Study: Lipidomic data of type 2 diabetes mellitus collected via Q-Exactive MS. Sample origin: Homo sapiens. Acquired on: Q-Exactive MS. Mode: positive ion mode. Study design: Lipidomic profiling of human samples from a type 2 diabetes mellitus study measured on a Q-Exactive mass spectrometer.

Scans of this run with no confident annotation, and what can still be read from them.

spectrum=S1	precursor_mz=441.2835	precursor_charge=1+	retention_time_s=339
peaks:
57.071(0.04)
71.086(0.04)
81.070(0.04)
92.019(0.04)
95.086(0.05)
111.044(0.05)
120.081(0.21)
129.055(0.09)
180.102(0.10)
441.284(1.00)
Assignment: By mass alone: 129.055 C6H9O3+, 120.081 C8H10N+, 111.044 C6H7O2+, 95.086 C7H11+, 81.070 C6H9+, 71.086 C5H11+. Possible markers: 120.081 (phenylalanine immonium).

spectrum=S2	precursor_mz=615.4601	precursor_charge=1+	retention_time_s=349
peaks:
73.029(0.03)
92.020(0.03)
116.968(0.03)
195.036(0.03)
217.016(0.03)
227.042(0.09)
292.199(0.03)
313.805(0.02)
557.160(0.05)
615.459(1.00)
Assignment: Tentative composition C36H64NaO6+. A better scan would help confirm this.

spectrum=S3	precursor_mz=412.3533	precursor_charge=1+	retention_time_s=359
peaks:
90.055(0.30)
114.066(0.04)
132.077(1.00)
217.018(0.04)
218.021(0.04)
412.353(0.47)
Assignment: Ranked ion formulas (unconfirmed): C23H46N3O3+ 0.78. Top candidate: [M+H]+ of C23H45N3O3. Under C23H46N3O3+: main product ions: 132.077 C4H10N3O2+, 114.066 C4H8N3O+, 90.055 C3H8NO2+.

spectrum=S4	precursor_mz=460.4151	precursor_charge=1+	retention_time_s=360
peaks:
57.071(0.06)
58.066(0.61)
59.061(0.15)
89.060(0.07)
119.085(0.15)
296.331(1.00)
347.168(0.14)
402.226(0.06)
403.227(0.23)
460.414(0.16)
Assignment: By mass alone: 119.085 C9H11+, 89.060 C4H9O2+, 59.061 C2H7N2+.

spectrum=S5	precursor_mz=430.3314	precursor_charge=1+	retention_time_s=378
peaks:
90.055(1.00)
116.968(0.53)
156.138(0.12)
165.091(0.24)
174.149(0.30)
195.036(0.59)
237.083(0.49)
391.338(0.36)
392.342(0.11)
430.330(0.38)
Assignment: Tentative composition C27H44NO3+.

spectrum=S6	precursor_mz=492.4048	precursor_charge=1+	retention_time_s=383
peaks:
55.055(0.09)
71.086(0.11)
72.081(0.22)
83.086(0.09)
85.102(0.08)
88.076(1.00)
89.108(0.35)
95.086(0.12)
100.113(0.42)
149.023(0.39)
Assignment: Tentative composition C30H54NO4+. This spectrum alone may not be enough to confirm it.
Fragment ions: 55.055 C4H7+ | 71.086 C5H11+ | 83.086 C6H11+ | 85.102 C6H13+ | 95.086 C7H11+ | 149.023 C8H5O3+

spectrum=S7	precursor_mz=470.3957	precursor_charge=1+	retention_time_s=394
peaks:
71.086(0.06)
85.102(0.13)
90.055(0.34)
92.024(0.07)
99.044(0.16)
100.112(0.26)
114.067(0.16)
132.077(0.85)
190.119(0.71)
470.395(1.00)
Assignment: By mass alone: 114.067 C4H8N3O+, 100.112 C6H14N+, 99.044 C5H7O2+, 92.024 C4H2N3+, 90.055 C3H8NO2+, 85.102 C6H13+, 71.086 C5H11+.

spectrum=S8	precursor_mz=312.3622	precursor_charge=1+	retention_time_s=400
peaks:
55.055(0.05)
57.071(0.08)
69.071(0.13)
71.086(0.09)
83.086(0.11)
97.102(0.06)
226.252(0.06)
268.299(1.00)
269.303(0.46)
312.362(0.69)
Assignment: Composition C21H46N+; not identified further.
